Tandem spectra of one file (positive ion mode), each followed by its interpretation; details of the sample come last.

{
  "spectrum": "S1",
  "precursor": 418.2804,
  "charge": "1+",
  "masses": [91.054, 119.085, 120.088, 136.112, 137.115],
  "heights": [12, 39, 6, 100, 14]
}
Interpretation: Small ions: 136.112 C9H14N+, 119.085 C9H11+, 91.054 C7H7+. Tentative formulas, best first: C21H40NO7+ (74% of fragment height). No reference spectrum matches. tR 2.6 min.

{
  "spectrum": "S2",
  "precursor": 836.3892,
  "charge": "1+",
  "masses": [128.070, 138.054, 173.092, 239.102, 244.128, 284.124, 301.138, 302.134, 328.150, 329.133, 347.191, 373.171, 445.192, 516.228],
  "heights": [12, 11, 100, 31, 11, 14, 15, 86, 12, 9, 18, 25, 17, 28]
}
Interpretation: C34H58N7O17+; most likely C34H57N7O17 as [M+H]+. No structure assigned. tR 2.2 min.

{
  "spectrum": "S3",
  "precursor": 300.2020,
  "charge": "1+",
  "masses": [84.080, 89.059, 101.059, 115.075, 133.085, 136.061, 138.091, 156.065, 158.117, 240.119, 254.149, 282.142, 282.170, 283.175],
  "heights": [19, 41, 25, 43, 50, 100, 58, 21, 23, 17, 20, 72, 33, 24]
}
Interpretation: Neutral losses: NH3 to 283.175. Ion formula probably C12H30NO7+. tR 2.3 min.

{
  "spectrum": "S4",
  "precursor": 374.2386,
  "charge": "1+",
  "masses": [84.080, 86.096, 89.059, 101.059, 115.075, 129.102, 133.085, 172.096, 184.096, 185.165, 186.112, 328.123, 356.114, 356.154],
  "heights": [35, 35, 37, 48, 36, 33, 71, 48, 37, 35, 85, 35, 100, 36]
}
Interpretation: Ion formula C15H36NO9+; adduct and structure open. This scan alone may not settle the call. tR 2.8 min.

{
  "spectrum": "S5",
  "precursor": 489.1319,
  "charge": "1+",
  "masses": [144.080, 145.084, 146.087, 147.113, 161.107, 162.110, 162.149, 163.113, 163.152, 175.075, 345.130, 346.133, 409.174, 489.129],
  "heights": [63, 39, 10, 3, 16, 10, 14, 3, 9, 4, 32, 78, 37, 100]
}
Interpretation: Neutral losses: SO3 to 409.174. Small ions: 162.149 C8H20NO2+, 161.107 C10H13N2+, 144.080 C10H10N+. Tentative formulas, best first: C19H26KN6O5S+ (91% of fragment height). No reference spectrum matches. tR 2.9 min.

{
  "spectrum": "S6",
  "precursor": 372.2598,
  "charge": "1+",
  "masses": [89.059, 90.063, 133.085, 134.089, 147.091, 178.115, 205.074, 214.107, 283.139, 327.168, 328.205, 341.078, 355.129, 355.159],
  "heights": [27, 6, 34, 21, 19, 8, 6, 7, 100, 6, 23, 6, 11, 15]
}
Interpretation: Ion formula C16H38NO8+; adduct and structure open. This scan alone may not settle the call. Some main peaks are unassigned, so the spectrum may be mixed. tR 3.0 min.

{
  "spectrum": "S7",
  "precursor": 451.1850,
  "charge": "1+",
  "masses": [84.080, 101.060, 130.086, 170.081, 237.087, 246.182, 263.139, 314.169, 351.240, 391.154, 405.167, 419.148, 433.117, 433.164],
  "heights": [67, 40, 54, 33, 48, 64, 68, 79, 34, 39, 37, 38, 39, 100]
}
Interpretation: Small ions: 130.086 C6H12NO2+, 101.060 C5H9O2+, 84.080 C5H10N+. Often a marker: 84.080 (lysine or pipecolate immonium); isomers are possible. No formula scored well. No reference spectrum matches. tR 2.9 min.

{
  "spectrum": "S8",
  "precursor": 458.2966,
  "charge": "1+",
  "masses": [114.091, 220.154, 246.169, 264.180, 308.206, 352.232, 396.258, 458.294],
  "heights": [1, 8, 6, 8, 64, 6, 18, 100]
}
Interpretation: Ion formula probably C20H44NO10+. tR 2.5 min.

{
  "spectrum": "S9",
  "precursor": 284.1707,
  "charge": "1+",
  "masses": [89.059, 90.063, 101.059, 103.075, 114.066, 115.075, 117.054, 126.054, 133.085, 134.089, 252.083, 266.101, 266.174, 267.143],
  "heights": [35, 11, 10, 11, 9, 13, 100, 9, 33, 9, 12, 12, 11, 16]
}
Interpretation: Neutral losses: NH3 to 267.143. Small ions: 133.085 C6H13O3+, 103.075 C5H11O2+, 89.059 C4H9O2+. Often a marker: 133.085 (polyethylene glycol unit), 89.059 (polyethylene glycol unit); isomers are possible. Tentative formulas, best first: C11H26NO7+ (59% of fragment height). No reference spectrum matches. tR 3.0 min.

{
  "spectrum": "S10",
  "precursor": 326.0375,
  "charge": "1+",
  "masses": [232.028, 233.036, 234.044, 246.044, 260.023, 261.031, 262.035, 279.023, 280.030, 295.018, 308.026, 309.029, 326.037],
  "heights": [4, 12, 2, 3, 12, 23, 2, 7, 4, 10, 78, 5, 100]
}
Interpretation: Neutral losses: H2O to 308.026. Likely Urothion, CSc1c(C(O)CO)sc2nc3nc(N)[nH]c(=O)c3nc12 (C11H11N5O3S2, [M+H]+). Likely class: Pteridines and derivatives. tR 2.4 min.
Structure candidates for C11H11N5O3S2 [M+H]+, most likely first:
  0.77 Urothion, CSc1c(C(O)CO)sc2nc3nc(N)[nH]c(=O)c3nc12
  0.23 none of these

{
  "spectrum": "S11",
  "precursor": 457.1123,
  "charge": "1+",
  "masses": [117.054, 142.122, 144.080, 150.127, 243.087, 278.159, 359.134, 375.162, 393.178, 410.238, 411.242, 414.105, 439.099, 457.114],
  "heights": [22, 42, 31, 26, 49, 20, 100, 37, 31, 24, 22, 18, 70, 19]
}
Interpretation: Neutral losses: H2O to 439.099, HNCO to 414.105, H3PO4 to 359.134. [M+H]+ of C17H21N4O9P; a weak lead is flavin mononucleotide, Cc1cc2nc3c(O)nc(=O)nc-3n(CC(O)C(O)C(O)COP(=O)(O)O)c2cc1C or something close to it. tR 2.8 min.
Structure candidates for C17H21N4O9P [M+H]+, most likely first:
  0.25 flavin mononucleotide, Cc1cc2nc3c(O)nc(=O)nc-3n(CC(O)C(O)C(O)COP(=O)(O)O)c2cc1C
  0.05 Cc1cc2nc3c(=O)[nH]c(=O)nc-3n(CC(O)C(OP(=O)(O)O)C(O)CO)c2cc1C
  0.04 Cc1ccc2c(nc3c(=O)[nH]c(=O)nc-3n2CC(O)C(O)C(O)COP(=O)(O)O)c1C
  0.66 none of these

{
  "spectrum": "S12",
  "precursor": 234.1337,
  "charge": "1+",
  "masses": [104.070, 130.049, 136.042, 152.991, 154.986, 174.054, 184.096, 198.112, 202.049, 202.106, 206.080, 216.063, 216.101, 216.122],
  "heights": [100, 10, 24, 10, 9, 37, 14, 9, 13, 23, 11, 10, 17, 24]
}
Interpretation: Neutral losses: H2O to 216.122, CH4O to 202.106. C10H20NO5+; most likely C10H19NO5 as [M+H]+. No structure assigned. tR 2.8 min.

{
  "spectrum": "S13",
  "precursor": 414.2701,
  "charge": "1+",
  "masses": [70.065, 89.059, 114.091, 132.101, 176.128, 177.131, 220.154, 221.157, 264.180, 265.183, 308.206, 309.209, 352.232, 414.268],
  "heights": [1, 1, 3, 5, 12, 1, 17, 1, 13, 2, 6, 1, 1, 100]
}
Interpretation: C18H40NO9+; most likely C18H39NO9 as [M+H]+. No structure assigned. tR 2.5 min.
Structure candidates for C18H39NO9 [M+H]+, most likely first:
  0.19 OCCOCCOCCNCCOCCOCCOCCOCCOCCO
  0.11 OCCOCCOCCN(CCOCCOCCO)CCOCCOCCO
  0.03 OCCOCCOCCOCCOCCN(CCOCCO)CCOCCO (in silico)
  0.67 none of these

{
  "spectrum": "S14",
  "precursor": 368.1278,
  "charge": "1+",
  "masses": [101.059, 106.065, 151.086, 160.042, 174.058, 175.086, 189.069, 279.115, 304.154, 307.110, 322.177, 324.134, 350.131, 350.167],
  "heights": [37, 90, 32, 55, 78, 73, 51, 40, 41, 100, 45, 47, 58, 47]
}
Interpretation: [M+H]+ of C16H21N3O5S; a weak lead is CC1(C)SC(C(NC(=O)C(N)c2ccccc2)C(=O)O)NC1C(=O)O or something close to it. Likely class: Carboxylic acids and derivatives. tR 2.3 min.
Structure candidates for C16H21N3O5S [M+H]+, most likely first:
  0.38 CC1(C)SC(C(NC(=O)C(N)c2ccccc2)C(=O)O)NC1C(=O)O
  0.03 CC(C)(S)C(N=CC(NC(=O)C(N)c1ccccc1)C(=O)O)C(=O)O (in silico)
  0.59 none of these

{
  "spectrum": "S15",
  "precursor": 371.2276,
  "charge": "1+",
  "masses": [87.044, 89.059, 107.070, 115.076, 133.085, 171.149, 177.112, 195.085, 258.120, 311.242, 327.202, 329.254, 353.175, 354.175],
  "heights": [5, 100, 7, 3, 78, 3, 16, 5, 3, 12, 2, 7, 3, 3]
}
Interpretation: Small ions: 133.085 C6H13O3+, 107.070 C4H11O3+, 89.059 C4H9O2+, 87.044 C4H7O2+. Often a marker: 133.085 (polyethylene glycol unit), 89.059 (polyethylene glycol unit); isomers are possible. Tentative formulas, best first: C16H35O9+ (56% of fragment height). Top candidate: [M+H]+ of C16H34O9. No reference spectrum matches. tR 2.8 min.

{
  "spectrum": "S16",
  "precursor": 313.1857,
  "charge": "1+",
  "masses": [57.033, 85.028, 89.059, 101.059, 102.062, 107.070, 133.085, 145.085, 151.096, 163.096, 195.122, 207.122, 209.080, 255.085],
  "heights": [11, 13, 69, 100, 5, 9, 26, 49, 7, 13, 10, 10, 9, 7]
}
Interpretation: Small ions: 163.096 C7H15O4+, 133.085 C6H13O3+, 101.059 C5H9O2+, 89.059 C4H9O2+, 85.028 C4H5O2+. Often a marker: 133.085 (polyethylene glycol unit), 89.059 (polyethylene glycol unit); isomers are possible. Tentative formulas, best first: C13H29O8+ (81% of fragment height). Top candidate: [M+H]+ of C13H28O8. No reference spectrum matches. tR 2.3 min.

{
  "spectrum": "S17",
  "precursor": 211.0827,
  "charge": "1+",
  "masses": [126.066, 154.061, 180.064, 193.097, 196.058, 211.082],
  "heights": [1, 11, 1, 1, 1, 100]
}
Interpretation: [M+H]+ of C8H10N4O3; best candidate, uncertain: 1,3,7-trimethyluric acid, Cn1c(=O)c2c(nc(O)n2C)n(C)c1=O. Likely class: Imidazopyrimidines. tR 2.4 min.
Structure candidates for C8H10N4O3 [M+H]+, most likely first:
  0.51 1,3,7-trimethyluric acid, Cn1c(=O)c2c(nc(O)n2C)n(C)c1=O
  0.13 1,7,9-trimethyl-3H-purine-2,6,8-trione, Cn1c(=O)[nH]c2c(c1=O)n(C)c(=O)n2C
  0.06 1,3,9-trimethyluric acid, Cn1c(=O)c2[nH]c(=O)n(C)c2n(C)c1=O
  0.03 2-methoxy-1,7-dimethyl-9H-purine-6,8-dione, COc1nc2nc(O)n(C)c2c(=O)n1C (in silico)
  0.27 none of these

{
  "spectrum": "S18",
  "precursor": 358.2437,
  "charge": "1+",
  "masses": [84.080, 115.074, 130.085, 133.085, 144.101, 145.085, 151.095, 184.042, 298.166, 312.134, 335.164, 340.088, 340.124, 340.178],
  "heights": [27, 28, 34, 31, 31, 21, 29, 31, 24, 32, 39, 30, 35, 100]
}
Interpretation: Ion formula probably C15H36NO8+. This scan alone may not settle the call. tR 2.4 min.

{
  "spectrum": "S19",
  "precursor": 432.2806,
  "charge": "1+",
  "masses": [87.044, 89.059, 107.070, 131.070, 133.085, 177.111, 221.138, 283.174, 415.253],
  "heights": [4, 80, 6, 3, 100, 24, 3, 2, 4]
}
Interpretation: Likely Nonaethylene glycol, OCCOCCOCCOCCOCCOCCOCCOCCOCCO (C18H38O10, [M+NH4]+). Likely class: Organooxygen compounds. tR 3.1 min.
Structure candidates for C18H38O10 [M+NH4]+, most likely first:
  0.88 Nonaethylene glycol, OCCOCCOCCOCCOCCOCCOCCOCCOCCO
  0.12 none of these

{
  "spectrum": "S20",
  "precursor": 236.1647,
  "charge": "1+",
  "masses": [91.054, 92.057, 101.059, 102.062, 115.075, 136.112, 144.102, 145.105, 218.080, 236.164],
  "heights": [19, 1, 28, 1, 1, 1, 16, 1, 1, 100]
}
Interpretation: Ion formula C14H22NO2+; adduct and structure open. tR 3.1 min.
Structure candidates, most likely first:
  0.24 benzyl-(4-methoxy-4-oxobutyl)-dimethylazanium, COC(=O)CCC[N+](C)(C)Cc1ccccc1 as [M]+
  0.05 5-(1-phenylpropan-2-ylamino)pentanoic acid, CC(Cc1ccccc1)NCCCCC(=O)O as [M+H]+
  0.71 none of these

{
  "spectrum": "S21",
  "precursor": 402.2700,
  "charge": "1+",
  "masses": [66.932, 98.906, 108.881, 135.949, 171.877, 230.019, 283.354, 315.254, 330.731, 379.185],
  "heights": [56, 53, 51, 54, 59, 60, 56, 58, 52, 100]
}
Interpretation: Ion formula probably C17H40NO9+. This scan alone may not settle the call. tR 2.7 min.

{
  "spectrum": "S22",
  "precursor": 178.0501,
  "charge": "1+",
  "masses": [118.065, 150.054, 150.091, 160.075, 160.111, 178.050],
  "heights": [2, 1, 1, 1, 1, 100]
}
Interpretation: Neutral losses: CO to 150.054. Ion formula probably C9H8NO3+. May be an in-source fragment. tR 2.3 min.

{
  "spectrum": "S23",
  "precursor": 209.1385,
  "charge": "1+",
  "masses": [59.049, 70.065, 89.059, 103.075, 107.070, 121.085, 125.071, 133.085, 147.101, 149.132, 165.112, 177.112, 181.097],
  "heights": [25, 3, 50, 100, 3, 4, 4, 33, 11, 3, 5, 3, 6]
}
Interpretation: Likely COCCOCCOCCOCCO (C9H20O5, [M+H]+). Likely class: Organooxygen compounds. tR 2.6 min.
Structure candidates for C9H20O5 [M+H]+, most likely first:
  0.81 COCCOCCOCCOCCO
  0.19 none of these

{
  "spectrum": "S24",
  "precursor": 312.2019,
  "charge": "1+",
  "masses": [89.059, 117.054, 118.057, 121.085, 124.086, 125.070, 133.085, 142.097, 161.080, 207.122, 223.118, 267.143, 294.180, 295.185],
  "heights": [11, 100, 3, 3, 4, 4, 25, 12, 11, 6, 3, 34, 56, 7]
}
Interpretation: Neutral losses: C2H7N to 267.143. C13H30NO7+; most likely C13H26O7 as [M+NH4]+. No structure assigned. tR 3.0 min.
Structure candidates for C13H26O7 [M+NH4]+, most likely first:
  0.08 CCOCCOCCOCCOCCOCC(=O)OC
  0.07 CCOC(=O)CCOCCOCCOCCOCCO
  0.85 none of these

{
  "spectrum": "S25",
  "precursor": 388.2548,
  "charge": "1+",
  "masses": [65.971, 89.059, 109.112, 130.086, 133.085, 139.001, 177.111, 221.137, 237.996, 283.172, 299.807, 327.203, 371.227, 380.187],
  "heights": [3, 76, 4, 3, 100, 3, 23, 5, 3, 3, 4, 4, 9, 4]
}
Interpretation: Likely Octaethylene glycol, OCCOCCOCCOCCOCCOCCOCCOCCO (C16H34O9, [M+NH4]+). Likely class: Organooxygen compounds. tR 2.9 min.
Structure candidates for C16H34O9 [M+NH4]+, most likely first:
  0.88 Octaethylene glycol, OCCOCCOCCOCCOCCOCCOCCOCCO
  0.12 none of these

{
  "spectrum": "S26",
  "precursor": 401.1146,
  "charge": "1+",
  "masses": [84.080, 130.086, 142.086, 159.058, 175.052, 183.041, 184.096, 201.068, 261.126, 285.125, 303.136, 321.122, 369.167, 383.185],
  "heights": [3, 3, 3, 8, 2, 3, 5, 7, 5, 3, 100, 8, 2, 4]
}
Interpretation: Neutral losses: H3PO4 to 303.136. [M+H]+ of C13H25N2O8PS; best candidate, uncertain: S-acetylphosphopantotheine, CC(=O)SCCNC(=O)CCNC(=O)C(O)C(C)(C)COP(=O)(O)O. Likely class: Carboxylic acids and derivatives. tR 2.5 min.
Structure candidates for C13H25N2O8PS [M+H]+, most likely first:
  0.63 S-acetylphosphopantotheine, CC(=O)SCCNC(=O)CCNC(=O)C(O)C(C)(C)COP(=O)(O)O
  0.37 none of these

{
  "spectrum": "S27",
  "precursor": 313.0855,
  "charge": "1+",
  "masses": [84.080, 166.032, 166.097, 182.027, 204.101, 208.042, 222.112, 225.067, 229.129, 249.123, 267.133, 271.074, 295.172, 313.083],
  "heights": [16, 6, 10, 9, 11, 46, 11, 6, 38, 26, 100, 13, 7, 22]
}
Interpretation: Neutral losses: C2H2O to 271.074. Ion formula C13H17N2O5S+; adduct and structure open. tR 2.7 min.

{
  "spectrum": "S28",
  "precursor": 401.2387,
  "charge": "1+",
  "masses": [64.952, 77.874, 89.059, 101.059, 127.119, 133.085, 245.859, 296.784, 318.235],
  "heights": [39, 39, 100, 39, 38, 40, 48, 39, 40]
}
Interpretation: Ion formula C17H37O10+; adduct and structure open. This scan alone may not settle the call. tR 3.0 min.

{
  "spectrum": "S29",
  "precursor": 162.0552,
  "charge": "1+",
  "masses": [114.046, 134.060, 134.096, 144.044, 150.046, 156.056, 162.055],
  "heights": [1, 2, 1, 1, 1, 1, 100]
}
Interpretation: Neutral losses: H2O to 144.044, CO to 134.060. C9H8NO2+; most likely C9H7NO2 as [M+H]+. No structure assigned. tR 2.5 min.

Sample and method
Source given for the study: environmental samples
MS platform: LTQ Orbitrap Elite
Run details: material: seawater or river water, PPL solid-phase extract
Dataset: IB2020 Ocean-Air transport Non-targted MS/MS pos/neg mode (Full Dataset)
